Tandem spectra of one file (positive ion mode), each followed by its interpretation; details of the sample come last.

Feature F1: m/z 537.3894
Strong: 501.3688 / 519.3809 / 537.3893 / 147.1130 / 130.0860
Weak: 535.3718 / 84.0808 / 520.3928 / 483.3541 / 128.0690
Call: C30H53N2O6+; most likely C30H52N2O6 as [M+H]+. No structure assigned. Likely class: Steroids and steroid derivatives. Estimated probability 0.77. Retention time: 246 s.
Peaks:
537.3893 C30H53N2O6+ (precursor)
519.3809 C30H51N2O5+ (loss of H2O)
501.3688 C30H49N2O4+ (loss of 2 H2O)
147.1130 C6H15N2O2+
130.0860 C6H12NO2+
84.0808 C5H10N+

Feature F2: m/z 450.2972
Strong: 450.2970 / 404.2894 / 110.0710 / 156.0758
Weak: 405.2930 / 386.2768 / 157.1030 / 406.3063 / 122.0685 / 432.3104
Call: Ion formula C24H40N3O5+; adduct and structure open. A better scan would help confirm this. Retention time: 252 s.

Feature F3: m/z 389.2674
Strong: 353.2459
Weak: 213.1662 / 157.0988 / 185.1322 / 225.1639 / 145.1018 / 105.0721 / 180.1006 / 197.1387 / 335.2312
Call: Ion formula C24H37O4+; adduct and structure open. Some main peaks are unassigned, so the spectrum may be mixed. Retention time: 254 s.

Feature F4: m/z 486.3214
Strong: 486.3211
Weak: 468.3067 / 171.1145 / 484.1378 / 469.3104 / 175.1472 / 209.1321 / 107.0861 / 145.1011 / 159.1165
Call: Tentative composition C29H44NO5+. Retention time: 257 s.

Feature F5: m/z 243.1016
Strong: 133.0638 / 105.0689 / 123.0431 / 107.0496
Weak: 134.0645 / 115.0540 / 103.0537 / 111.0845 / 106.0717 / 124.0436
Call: Tentative composition C15H15O3+. A better scan would help confirm this. Retention time: 263 s.

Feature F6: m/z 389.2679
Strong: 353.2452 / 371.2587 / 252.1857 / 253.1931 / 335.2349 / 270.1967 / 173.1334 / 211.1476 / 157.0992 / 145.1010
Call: Ion formula C24H37O4+; adduct and structure open. Retention time: 265 s.

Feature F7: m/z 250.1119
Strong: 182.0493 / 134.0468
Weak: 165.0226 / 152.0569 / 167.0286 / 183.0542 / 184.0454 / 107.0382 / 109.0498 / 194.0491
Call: Tentative composition C11H16N5S+. A better scan would help confirm this. Estimated probability 0.70. Retention time: 268 s.
Candidates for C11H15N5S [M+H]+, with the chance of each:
N-(3-methylbut-2-enyl)-2-methylsulfanyl-7H-purin-6-amine, CSc1nc(NCC=C(C)C)c2[nH]cnc2n1, p=0.26
none of these, p=0.74
Peaks:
182.0493 C6H8N5S+ (loss of C5H8)
165.0226 C6H5N4S+ (loss of C5H11N)
134.0468 C5H4N5+ (loss of C6H12S)

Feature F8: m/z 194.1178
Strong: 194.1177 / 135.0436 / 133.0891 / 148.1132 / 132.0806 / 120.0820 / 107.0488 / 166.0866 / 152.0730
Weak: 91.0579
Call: C11H16NO2+; most likely C11H15NO2 as [M+H]+. No structure assigned. Estimated probability 0.78. Retention time: 270 s.
Candidates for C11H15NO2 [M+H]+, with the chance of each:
2-hydroxy-N-methyl-N-(2-methylphenyl)propanamide, Cc1ccccc1N(C)C(=O)C(C)O, p=0.15
none of these, p=0.85
Peaks:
194.1177 C11H16NO2+ (precursor)
166.0866 C9H12NO2+ (loss of C2H4)
148.1132 C10H14N+ (loss of CH2O2)
135.0436 C8H7O2+ (loss of C3H9N)
133.0891 C9H11N+•
132.0806 C9H10N+ (loss of C2H6O2)
107.0488 C7H7O+ (loss of C4H9NO)

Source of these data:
Organism or sample type: Mus musculus
Instrument: impact
Method: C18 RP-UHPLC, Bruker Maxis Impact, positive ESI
Extract: methanol-water (1:1)
Health: healthy
Material: caecum tissue
Dataset: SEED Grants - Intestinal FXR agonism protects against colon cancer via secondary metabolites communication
Tags: SEED Grants, Mouse, GNPS, Metabolomics
